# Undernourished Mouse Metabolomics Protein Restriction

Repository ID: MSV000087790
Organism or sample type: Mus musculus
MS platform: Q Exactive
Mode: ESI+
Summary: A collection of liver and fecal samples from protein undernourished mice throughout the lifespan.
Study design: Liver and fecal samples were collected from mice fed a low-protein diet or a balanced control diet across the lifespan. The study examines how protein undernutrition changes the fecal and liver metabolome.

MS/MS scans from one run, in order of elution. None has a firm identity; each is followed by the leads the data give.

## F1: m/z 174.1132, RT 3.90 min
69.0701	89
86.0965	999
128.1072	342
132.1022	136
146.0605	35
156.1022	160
[M+H]+ of C8H15NO3; a weak lead is N-acetyl-l-leucine, CC(=O)NC(CC(C)C)C(=O)O or something close to it. Likely class: Carboxylic acids and derivatives.
Peak assignments: 69.0701 = C5H9+; 86.0965 = C5H12N+ loss of C3H4O3; 128.1072 = C7H14NO+ loss of CH2O2; 132.1022 = C6H14NO2+ loss of C2H2O; 156.1022 = C8H14NO2+ loss of H2O
Ranked candidates for C8H15NO3 [M+H]+: N-acetyl-l-leucine, CC(=O)NC(CC(C)C)C(=O)O (63%); N-Acetyl-allo-isoleucine, CCC(C)C(NC(C)=O)C(=O)O (6%); N-acetyl-d-norleucine, CCCCC(NC(C)=O)C(=O)O (6%); other (25%)

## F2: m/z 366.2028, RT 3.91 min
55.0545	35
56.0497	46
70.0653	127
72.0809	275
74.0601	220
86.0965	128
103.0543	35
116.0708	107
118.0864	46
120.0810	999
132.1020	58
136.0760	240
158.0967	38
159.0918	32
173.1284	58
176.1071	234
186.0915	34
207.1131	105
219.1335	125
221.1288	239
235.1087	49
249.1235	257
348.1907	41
Likely Phe-Thr-Val, CC(C)C(NC(=O)C(NC(=O)C(N)Cc1ccccc1)C(C)O)C(=O)O or a close isomer (C18H27N3O5, [M+H]+).
Peak assignments: 56.0497 = C3H6N+; 70.0653 = C4H8N+; 72.0809 = C4H10N+; 74.0601 = C3H8NO+; 86.0965 = C5H12N+; 116.0708 = C5H10NO2+; 118.0864 = C5H12NO2+; 120.0810 = C8H10N+; 132.1020 = C6H14NO2+; 136.0760 = C8H10NO+; 173.1284 = C8H17N2O2+; 176.1071 = C11H14NO+; 207.1131 = C11H15N2O2+; 219.1335 = C9H19N2O4+; 221.1288 = C12H17N2O2+; 235.1087 = C12H15N2O3+; 249.1235 = C13H17N2O3+
Ranked candidates for C18H27N3O5 [M+H]+: Phe-Thr-Val, CC(C)C(NC(=O)C(NC(=O)C(N)Cc1ccccc1)C(C)O)C(=O)O (74%); other (26%)

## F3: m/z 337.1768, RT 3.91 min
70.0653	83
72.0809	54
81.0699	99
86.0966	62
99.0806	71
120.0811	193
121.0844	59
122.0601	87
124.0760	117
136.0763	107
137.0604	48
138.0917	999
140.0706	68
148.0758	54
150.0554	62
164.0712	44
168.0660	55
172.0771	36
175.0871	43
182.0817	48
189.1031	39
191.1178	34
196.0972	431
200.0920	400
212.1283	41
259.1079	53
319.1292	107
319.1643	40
Best ion formula, uncertain: C17H25N2O5+. The call may need more than this one scan.
Peak assignments: 70.0653 = C4H8N+; 72.0809 = C4H10N+; 81.0699 = C6H9+; 86.0966 = C5H12N+; 99.0806 = C6H11O+; 120.0811 = C8H10N+; 122.0601 = C7H8NO+; 124.0760 = C7H10NO+; 136.0763 = C8H10NO+; 137.0604 = C8H9O2+; 138.0917 = C8H12NO+; 140.0706 = C7H10NO2+; 148.0758 = C9H10NO+; 150.0554 = C8H8NO2+; 164.0712 = C9H10NO2+; 168.0660 = C8H10NO3+; 175.0871 = C10H11N2O+; 182.0817 = C9H12NO3+; 196.0972 = C10H14NO3+; 200.0920 = C9H14NO4+; 212.1283 = C11H18NO3+; 259.1079 = C14H15N2O3+ loss of C3H10O2

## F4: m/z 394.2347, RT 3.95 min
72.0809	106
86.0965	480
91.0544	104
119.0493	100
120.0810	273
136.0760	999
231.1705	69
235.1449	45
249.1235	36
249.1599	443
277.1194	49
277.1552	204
[M+H]+ of C20H31N3O5; a weak lead is Tyr-Leu-Val, CC(C)CC(NC(=O)C(N)Cc1ccc(O)cc1)C(=O)NC(C(=O)O)C(C)C or something close to it. Likely class: Carboxylic acids and derivatives.
Peak assignments: 72.0809 = C4H10N+; 86.0965 = C5H12N+; 91.0544 = C7H7+; 119.0493 = C8H7O+; 120.0810 = C8H10N+; 136.0760 = C8H10NO+; 231.1705 = C11H23N2O3+; 235.1449 = C13H19N2O2+; 249.1599 = C14H21N2O2+; 277.1194 = C14H17N2O4+; 277.1552 = C15H21N2O3+
Ranked candidates for C20H31N3O5 [M+H]+: Tyr-Leu-Val, CC(C)CC(NC(=O)C(N)Cc1ccc(O)cc1)C(=O)NC(C(=O)O)C(C)C (35%); Tyr-Ile-Val, CCC(C)C(NC(=O)C(N)Cc1ccc(O)cc1)C(=O)NC(C(=O)O)C(C)C (5%); Tyr-Val-Leu, CC(C)CC(NC(=O)C(NC(=O)C(N)Cc1ccc(O)cc1)C(C)C)C(=O)O (4%); other (56%)

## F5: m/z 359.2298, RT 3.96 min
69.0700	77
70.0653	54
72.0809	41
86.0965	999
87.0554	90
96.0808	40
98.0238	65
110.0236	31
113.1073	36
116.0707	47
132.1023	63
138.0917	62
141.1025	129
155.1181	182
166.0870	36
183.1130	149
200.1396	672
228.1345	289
[M+H]+ of C16H30N4O5; a weak lead is Asn-Leu-Ile, CCC(C)C(NC(=O)C(CC(C)C)NC(=O)C(N)CC(N)=O)C(=O)O or something close to it. Likely class: Polypeptides.
Peak assignments: 69.0700 = C5H9+; 70.0653 = C4H8N+; 72.0809 = C4H10N+; 86.0965 = C5H12N+; 87.0554 = C3H7N2O+; 96.0808 = C6H10N+; 98.0238 = C4H4NO2+; 116.0707 = C5H10NO2+; 132.1023 = C6H14NO2+; 138.0917 = C8H12NO+; 141.1025 = C7H13N2O+; 155.1181 = C8H15N2O+; 183.1130 = C9H15N2O2+; 200.1396 = C9H18N3O2+; 228.1345 = C10H18N3O3+
Ranked candidates for C16H30N4O5 [M+H]+: Asn-Ile-Ile, CCC(C)C(NC(=O)C(NC(=O)C(N)CC(N)=O)C(C)CC)C(=O)O (10%); Asn-Ile-Leu, CCC(C)C(NC(=O)C(N)CC(N)=O)C(=O)NC(CC(C)C)C(=O)O (4%); Asn-Leu-Ile, CCC(C)C(NC(=O)C(CC(C)C)NC(=O)C(N)CC(N)=O)C(=O)O (4%); other (82%)

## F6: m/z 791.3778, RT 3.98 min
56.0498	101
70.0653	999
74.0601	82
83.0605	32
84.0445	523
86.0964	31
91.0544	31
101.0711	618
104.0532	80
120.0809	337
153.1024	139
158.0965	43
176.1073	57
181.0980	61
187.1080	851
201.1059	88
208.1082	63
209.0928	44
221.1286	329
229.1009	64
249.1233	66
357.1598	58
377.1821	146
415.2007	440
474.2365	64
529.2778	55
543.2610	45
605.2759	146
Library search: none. No confident formula. Small ions: 153.1024 C8H13N2O+, 120.0809 C8H10N+, 101.0711 C4H9N2O+, 84.0445 C4H6NO+, 74.0601 C3H8NO+, 70.0653 C4H8N+, 56.0498 C3H6N+.

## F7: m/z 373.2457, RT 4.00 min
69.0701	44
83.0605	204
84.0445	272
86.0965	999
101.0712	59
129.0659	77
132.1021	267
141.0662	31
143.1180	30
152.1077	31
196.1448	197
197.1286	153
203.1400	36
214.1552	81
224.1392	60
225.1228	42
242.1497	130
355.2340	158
[M+H]+ of C17H32N4O5; a weak lead is Gln-Leu-Ile, CCC(C)C(NC(=O)C(CC(C)C)NC(=O)C(N)CCC(N)=O)C(=O)O or something close to it.
Peak assignments: 69.0701 = C5H9+; 83.0605 = C4H7N2+; 84.0445 = C4H6NO+; 86.0965 = C5H12N+; 101.0712 = C4H9N2O+; 129.0659 = C5H9N2O2+; 132.1021 = C6H14NO2+; 196.1448 = C10H18N3O+; 197.1286 = C10H17N2O2+; 214.1552 = C10H20N3O2+; 224.1392 = C11H18N3O2+; 225.1228 = C11H17N2O3+; 242.1497 = C11H20N3O3+; 355.2340 = C17H31N4O4+ loss of H2O
Ranked candidates for C17H32N4O5 [M+H]+: Gln-Ile-Leu, CCC(C)C(NC(=O)C(N)CCC(N)=O)C(=O)NC(CC(C)C)C(=O)O (8%); Gln-Leu-Ile, CCC(C)C(NC(=O)C(CC(C)C)NC(=O)C(N)CCC(N)=O)C(=O)O (5%); Gln-Leu-Leu, CC(C)CC(NC(=O)C(CC(C)C)NC(=O)C(N)CCC(N)=O)C(=O)O (5%); other (82%)

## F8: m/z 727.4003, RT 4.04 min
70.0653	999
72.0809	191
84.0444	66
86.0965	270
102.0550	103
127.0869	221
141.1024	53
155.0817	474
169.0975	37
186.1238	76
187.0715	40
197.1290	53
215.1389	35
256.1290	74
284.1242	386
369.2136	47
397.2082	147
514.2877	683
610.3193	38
Best ion formula, uncertain: C32H55N8O11+.
Peak assignments: 70.0653 = C4H8N+; 72.0809 = C4H10N+; 84.0444 = C4H6NO+; 86.0965 = C5H12N+; 102.0550 = C4H8NO2+; 127.0869 = C6H11N2O+; 141.1024 = C7H13N2O+; 155.0817 = C7H11N2O2+; 186.1238 = C8H16N3O2+; 187.0715 = C7H11N2O4+; 197.1290 = C10H17N2O2+; 256.1290 = C11H18N3O4+; 284.1242 = C12H18N3O5+; 514.2877 = C23H40N5O8+

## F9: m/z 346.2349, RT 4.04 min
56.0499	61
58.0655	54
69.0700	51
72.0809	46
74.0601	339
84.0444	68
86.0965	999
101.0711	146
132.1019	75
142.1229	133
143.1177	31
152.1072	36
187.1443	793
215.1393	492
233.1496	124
[M+H]+ of C16H31N3O5; a weak lead is Thr-Leu-Ile, CCC(C)C(NC(=O)C(CC(C)C)NC(=O)C(N)C(C)O)C(=O)O or something close to it. Likely class: Polypeptides.
Peak assignments: 56.0499 = C3H6N+; 58.0655 = C3H8N+; 69.0700 = C5H9+; 72.0809 = C4H10N+; 74.0601 = C3H8NO+; 84.0444 = C4H6NO+; 86.0965 = C5H12N+; 101.0711 = C4H9N2O+; 132.1019 = C6H14NO2+; 142.1229 = C8H16NO+; 187.1443 = C9H19N2O2+; 215.1393 = C10H19N2O3+; 233.1496 = C10H21N2O4+
Ranked candidates for C16H31N3O5 [M+H]+: Thr-Ile-Ile, CCC(C)C(NC(=O)C(NC(=O)C(N)C(C)O)C(C)CC)C(=O)O (13%); Thr-Ile-Leu, CCC(C)C(NC(=O)C(N)C(C)O)C(=O)NC(CC(C)C)C(=O)O (7%); Thr-Leu-Ile, CCC(C)C(NC(=O)C(CC(C)C)NC(=O)C(N)C(C)O)C(=O)O (5%); other (75%)

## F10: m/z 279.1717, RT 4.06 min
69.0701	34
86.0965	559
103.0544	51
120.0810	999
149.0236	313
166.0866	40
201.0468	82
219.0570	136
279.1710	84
[M+H]+ of C15H22N2O3; a weak lead is H-Ile-Phe, CCC(C)C(N)C(=O)NC(Cc1ccccc1)C(=O)O or something close to it. Likely class: Carboxylic acids and derivatives.
Peak assignments: 86.0965 = C5H12N+; 103.0544 = C8H7+; 120.0810 = C8H10N+; 149.0236 = C8H5O3+; 279.1710 = precursor
Ranked candidates for C15H22N2O3 [M+H]+: H-Leu-Phe-OH, CC(C)CC(N)C(=O)NC(Cc1ccccc1)C(=O)O (12%); H-Phe-Leu-OH, CC(C)CC(NC(=O)C(N)Cc1ccccc1)C(=O)O (6%); H-Ile-Phe, CCC(C)C(N)C(=O)NC(Cc1ccccc1)C(=O)O (5%); Phenylalanylisoleucine, CCC(C)C(NC(=O)C(N)Cc1ccccc1)C(=O)O (3%); other (74%)

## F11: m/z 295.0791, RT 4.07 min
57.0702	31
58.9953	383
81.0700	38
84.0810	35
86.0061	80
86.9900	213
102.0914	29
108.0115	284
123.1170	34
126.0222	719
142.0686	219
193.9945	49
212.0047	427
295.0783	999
Likely formula C10H18N2O4S2 ([M+H]+, ion C10H19N2O4S2+). Likely class: Carboxylic acids and derivatives.
Peak assignments: 57.0702 = C4H9+; 58.9953 = C2H3S+; 81.0700 = C6H9+; 84.0810 = C5H10N+; 86.0061 = C3H4NS+; 86.9900 = C3H3OS+; 108.0115 = C2H6NO2S+; 123.1170 = C9H15+; 126.0222 = C2H8NO3S+; 142.0686 = C7H12NS+; 193.9945 = C5H8NO3S2+; 212.0047 = C5H10NO4S2+ loss of C5H9N; 295.0783 = precursor
Ranked candidates for C10H18N2O4S2 [M+H]+: CCC(C)C1=NC(C(=O)NCCS(=O)(=O)O)CS1 (48%); other (52%)

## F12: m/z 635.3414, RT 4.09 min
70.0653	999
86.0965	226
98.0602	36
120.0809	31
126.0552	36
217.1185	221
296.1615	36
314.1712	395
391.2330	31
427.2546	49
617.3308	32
Likely formula C30H46N6O9 ([M+H]+, ion C30H47N6O9+).
Peak assignments: 70.0653 = C4H8N+; 86.0965 = C5H12N+; 217.1185 = C9H17N2O4+; 314.1712 = C14H24N3O5+; 427.2546 = C20H35N4O6+
Ranked candidates for C30H46N6O9 [M+H]+: CC(C)CC(NC(=O)C1CCCN1C(=O)C1CCC(=O)N1)C(=O)N1CCCC1C(=O)N1CCCC1C(=O)NC(C(=O)O)C(C)O (in silico) (12%); other (88%)

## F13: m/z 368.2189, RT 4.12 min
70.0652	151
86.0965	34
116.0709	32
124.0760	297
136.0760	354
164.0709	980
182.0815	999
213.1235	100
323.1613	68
Best ion formula, uncertain: C18H30N3O5+. This ion alone may not settle the call.
Peak assignments: 70.0652 = C4H8N+; 124.0760 = C7H10NO+; 136.0760 = C8H10NO+; 164.0709 = C9H10NO2+; 182.0815 = C9H12NO3+; 213.1235 = C10H17N2O3+; 323.1613 = C16H23N2O5+ loss of C2H7N

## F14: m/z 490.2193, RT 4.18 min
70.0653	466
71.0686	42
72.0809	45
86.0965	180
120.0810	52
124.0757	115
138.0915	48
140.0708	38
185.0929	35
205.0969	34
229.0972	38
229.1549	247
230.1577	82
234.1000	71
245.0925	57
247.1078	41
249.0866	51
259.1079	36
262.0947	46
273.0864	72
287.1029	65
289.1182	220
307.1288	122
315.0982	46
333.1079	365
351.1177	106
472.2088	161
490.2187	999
Best ion formula, uncertain: C24H32N3O8+.
Peak assignments: 70.0653 = C4H8N+; 72.0809 = C4H10N+; 86.0965 = C5H12N+; 120.0810 = C8H10N+; 124.0757 = C7H10NO+; 138.0915 = C8H12NO+; 140.0708 = C7H10NO2+; 185.0929 = C8H13N2O3+; 205.0969 = C11H13N2O2+; 229.0972 = C13H13N2O2+; 229.1549 = C11H21N2O3+; 234.1000 = C12H14N2O3+•; 245.0925 = C13H13N2O3+; 247.1078 = C13H15N2O3+; 249.0866 = C12H13N2O4+; 259.1079 = C14H15N2O3+; 273.0864 = C14H13N2O4+; 287.1029 = C15H15N2O4+; 289.1182 = C15H17N2O4+; 307.1288 = C15H19N2O5+; 315.0982 = C16H15N2O5+; 333.1079 = C16H17N2O6+; 472.2088 = C24H30N3O7+ loss of H2O; 490.2187 = precursor

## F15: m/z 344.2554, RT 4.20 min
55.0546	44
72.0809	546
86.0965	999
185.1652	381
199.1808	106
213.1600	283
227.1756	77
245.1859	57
[M+H]+ of C17H33N3O4; a weak lead is Val-Leu-Ile, CCC(C)C(NC(=O)C(CC(C)C)NC(=O)C(N)C(C)C)C(=O)O or something close to it. Likely class: Polypeptides.
Peak assignments: 55.0546 = C4H7+; 72.0809 = C4H10N+; 86.0965 = C5H12N+; 185.1652 = C10H21N2O+; 199.1808 = C11H23N2O+; 213.1600 = C11H21N2O2+; 227.1756 = C12H23N2O2+; 245.1859 = C12H25N2O3+ loss of C5H9NO
Ranked candidates for C17H33N3O4 [M+H]+: Val-Ile-Ile, CCC(C)C(NC(=O)C(NC(=O)C(N)C(C)C)C(C)CC)C(=O)O (6%); Val-Ile-Leu, CCC(C)C(NC(=O)C(N)C(C)C)C(=O)NC(CC(C)C)C(=O)O (4%); Val-Leu-Ile, CCC(C)C(NC(=O)C(CC(C)C)NC(=O)C(N)C(C)C)C(=O)O (3%); other (87%)

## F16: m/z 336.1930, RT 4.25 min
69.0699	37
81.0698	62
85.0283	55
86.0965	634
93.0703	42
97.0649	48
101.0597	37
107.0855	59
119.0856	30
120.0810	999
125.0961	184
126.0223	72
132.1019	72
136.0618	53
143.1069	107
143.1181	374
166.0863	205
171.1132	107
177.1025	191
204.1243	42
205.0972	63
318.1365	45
[M+H]+ of C17H25N3O4; a weak lead is Gly-Leu-Phe, CC(C)CC(NC(=O)CN)C(=O)NC(Cc1ccccc1)C(=O)O or something close to it.
Peak assignments: 81.0698 = C6H9+; 85.0283 = C4H5O2+; 86.0965 = C5H12N+; 93.0703 = C7H9+; 97.0649 = C6H9O+; 107.0855 = C8H11+; 120.0810 = C8H10N+; 125.0961 = C8H13O+; 132.1019 = C6H14NO2+; 143.1069 = C8H15O2+; 143.1181 = C7H15N2O+; 166.0863 = C9H12NO2+; 171.1132 = C8H15N2O2+; 177.1025 = C10H13N2O+; 204.1243 = C9H18NO4+; 205.0972 = C11H13N2O2+
Ranked candidates for C17H25N3O4 [M+H]+: Gly-Leu-Phe, CC(C)CC(NC(=O)CN)C(=O)NC(Cc1ccccc1)C(=O)O (29%); Gly-Phe-Leu, CC(C)CC(NC(=O)C(Cc1ccccc1)NC(=O)CN)C(=O)O (5%); Gly-Phe-Ile, CCC(C)C(NC(=O)C(Cc1ccccc1)NC(=O)CN)C(=O)O (5%); Gly-Ile-Phe, CCC(C)C(NC(=O)CN)C(=O)NC(Cc1ccccc1)C(=O)O (5%); other (56%)

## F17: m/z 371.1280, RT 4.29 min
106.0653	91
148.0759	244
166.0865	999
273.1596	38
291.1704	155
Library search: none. Tentative formulas, best first: C16H23N2O6S+ (100% of fragment height). If right, neutral C16H22N2O6S, [M+H]+. Under C16H23N2O6S+: fragment formulas: 291.1704 C16H23N2O3+, 166.0865 C9H12NO2+, 148.0759 C9H10NO+, 106.0653 C7H8N+. Losses from the precursor: SO3 to 291.1704.

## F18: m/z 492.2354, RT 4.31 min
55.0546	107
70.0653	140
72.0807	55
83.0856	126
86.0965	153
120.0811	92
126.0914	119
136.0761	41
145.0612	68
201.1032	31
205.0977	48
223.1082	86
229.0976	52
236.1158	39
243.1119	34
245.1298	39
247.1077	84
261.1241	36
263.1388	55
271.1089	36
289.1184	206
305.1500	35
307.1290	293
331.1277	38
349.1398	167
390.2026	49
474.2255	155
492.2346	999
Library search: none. Tentative formulas, best first: C24H34N3O8+ (100% of fragment height). If right, neutral C24H33N3O8, [M+H]+. Under C24H34N3O8+: assigned ions: 474.2255 C24H32N3O7+, 390.2026 C20H28N3O5+, 349.1398 C17H21N2O6+, 307.1290 C15H19N2O5+, 305.1500 C16H21N2O4+, 289.1184 C15H17N2O4+, 271.1089 C15H15N2O3+, 263.1388 C14H19N2O3+, 261.1241 C14H17N2O3+, 247.1077 C13H15N2O3+, 245.1298 C14H17N2O2+, 229.0976 C13H13N2O2+, 223.1082 C11H15N2O3+, 205.0977 C11H13N2O2+, 201.1032 C12H13N2O+, 145.0612 C5H9N2O3+, 136.0761 C8H10NO+, 126.0914 C7H12NO+, 120.0811 C8H10N+, 86.0965 C5H12N+, 83.0856 C6H11+, 72.0807 C4H10N+, 70.0653 C4H8N+, 55.0546 C4H7+. Losses from the precursor: H2O to 474.2255.

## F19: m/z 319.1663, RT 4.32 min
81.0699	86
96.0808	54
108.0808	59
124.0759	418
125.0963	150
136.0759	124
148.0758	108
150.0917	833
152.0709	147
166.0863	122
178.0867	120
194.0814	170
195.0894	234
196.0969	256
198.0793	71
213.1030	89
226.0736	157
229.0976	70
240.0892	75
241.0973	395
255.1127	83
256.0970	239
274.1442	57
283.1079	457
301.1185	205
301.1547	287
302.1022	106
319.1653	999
Likely formula C17H22N2O4 ([M+H]+, ion C17H23N2O4+).
Peak assignments: 81.0699 = C6H9+; 96.0808 = C6H10N+; 108.0808 = C7H10N+; 124.0759 = C7H10NO+; 125.0963 = C8H13O+; 136.0759 = C8H10NO+; 148.0758 = C9H10NO+; 150.0917 = C9H12NO+; 152.0709 = C8H10NO2+; 166.0863 = C9H12NO2+; 178.0867 = C10H12NO2+; 194.0814 = C10H12NO3+; 195.0894 = C10H13NO3+•; 196.0969 = C10H14NO3+; 213.1030 = C13H13N2O+; 229.0976 = C13H13N2O2+ loss of C4H10O2; 241.0973 = C14H13N2O2+ loss of C3H10O2; 255.1127 = C15H15N2O2+ loss of C2H8O2; 256.0970 = C15H14NO3+ loss of C2H9NO; 274.1442 = C16H20NO3+ loss of CH3NO; 301.1547 = C17H21N2O3+ loss of H2O; 319.1653 = precursor
